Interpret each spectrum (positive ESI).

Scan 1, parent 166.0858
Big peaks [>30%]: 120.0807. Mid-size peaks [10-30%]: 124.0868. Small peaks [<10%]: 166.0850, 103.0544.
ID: C9H12NO2+; most likely C9H11NO2 as [M+H]+. No structure assigned. (p = 0.77) The spectrum may be mixed. RT = 203 s CE 35.
Assigned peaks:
  m/z 103.0544 C8H7+ (loss of CH5NO2)
  m/z 120.0807 C8H10N+ (loss of CH2O2)
  m/z 166.0850 precursor
Ranked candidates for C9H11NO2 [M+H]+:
  Phenylalanine, NC(Cc1ccccc1)C(=O)O, p=32%
  something else, p=68%

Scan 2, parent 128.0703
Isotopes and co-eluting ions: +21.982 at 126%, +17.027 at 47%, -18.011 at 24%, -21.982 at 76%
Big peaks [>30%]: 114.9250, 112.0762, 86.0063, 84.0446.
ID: C6H10NO2+; most likely C6H9NO2 as [M+H]+. No structure assigned. RT = 203 s CE 35.

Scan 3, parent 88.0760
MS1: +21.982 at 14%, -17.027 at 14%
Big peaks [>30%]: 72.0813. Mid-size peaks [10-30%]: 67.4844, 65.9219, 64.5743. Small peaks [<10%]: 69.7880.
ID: Ion formula probably C4H10NO+. RT = 197 s CE 35.

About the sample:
Organism or sample type: Mus musculus
Acquired on: Thermo Q Exactive Orbitrap
This injection: genotype: wild type dam; treatment: 13C-glucose infusion of dam for 3 hours; health: normal pregnancy (euglycemic); material: fetal brain; time: embryonic day 12; chromatography: HILIC; SeQuant ZIC-HILIC (150 x 2.1mm,5um)
Study: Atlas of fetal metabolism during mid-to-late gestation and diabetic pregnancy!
